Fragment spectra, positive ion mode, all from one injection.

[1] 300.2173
300.220	20 precursor
283.191	67 C16H27O4+
283.155	17
282.180	20
265.180	100 C16H25O3+
265.149	10
264.169	51
259.095	35
255.159	30 C14H23O4+
250.153	14
247.170	94 C16H23O2+
246.157	9
237.149	18 C14H21O3+
236.172	15
229.160	14
219.174	12 C15H23O+
219.139	21 C14H19O2+
205.159	15 C14H21O+
201.164	10 C15H21+
173.132	9 C13H17+
173.118	12 C9H17O3+
171.117	10 C13H15+
149.096	11 C10H13O+
147.081	17 C10H11O+
137.096	11 C9H13O+
131.086	11 C10H11+
123.081	14 C8H11O+
119.086	14 C9H11+
113.060	12 C6H9O2+
111.080	13 C7H11O+
109.101	65 C8H13+
107.086	11 C8H11+
105.070	12 C8H9+
95.086	23 C7H11+
95.049	20 C6H7O+
81.070	12 C6H9+
Result: Ion formula probably C16H30NO4+. This ion alone may not settle the call. Elutes at 7.8 min.

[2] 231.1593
231.159	57 precursor
213.148	6 C12H21O3+
196.142	4
195.138	7 C12H19O2+
177.128	11 C12H17O+
173.096	3
167.143	45 C11H19O+
159.117	18 C12H15+
157.103	3
149.133	100 C11H17+
135.117	10 C10H15+
133.101	4 C10H13+
131.126	25
131.086	4 C10H11+
130.123	17
129.091	4
125.133	4
125.096	5 C8H13O+
123.117	4 C9H15+
121.101	15 C9H13+
117.070	4
115.076	3
111.081	16 C7H11O+
109.101	11 C8H13+
107.086	19 C8H11+
101.060	4
97.101	8 C7H13+
97.065	18 C6H9O+
95.086	17 C7H11+
93.070	26 C7H9+
91.054	3
85.065	5 C5H9O+
83.086	31 C6H11+
83.049	4
81.070	23 C6H9+
79.054	5 C6H7+
Result: [M+H]+ of C12H22O4; probably Dodecanedioic acid, O=C(O)CCCCCCCCCCC(=O)O or a near isomer. Elutes at 7.9 min.
Possible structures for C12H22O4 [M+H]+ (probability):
- Dodecanedioic acid, O=C(O)CCCCCCCCCCC(=O)O, p=37%
- not listed, p=63%

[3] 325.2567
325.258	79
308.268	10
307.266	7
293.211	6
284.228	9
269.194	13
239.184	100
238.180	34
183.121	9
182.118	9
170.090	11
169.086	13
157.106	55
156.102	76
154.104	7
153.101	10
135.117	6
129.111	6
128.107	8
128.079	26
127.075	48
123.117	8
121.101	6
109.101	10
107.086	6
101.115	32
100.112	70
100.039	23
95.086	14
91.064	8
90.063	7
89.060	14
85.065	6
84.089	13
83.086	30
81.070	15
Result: Ion C19H34NO3+, likely [M+H]+ of C19H33NO3; structure open. What was isolated is the M+1 isotope of that ion. Elutes at 10.7 min.

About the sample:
Source given for the study: environmental samples
MS platform: Q Exactive
Material: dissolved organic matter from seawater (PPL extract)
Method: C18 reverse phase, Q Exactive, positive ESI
Extract: solid phase extraction (PPL), methanol
Data set: Lab ETNP 2017 and 2018
Keywords: DOM, marine metabolomes
MassIVE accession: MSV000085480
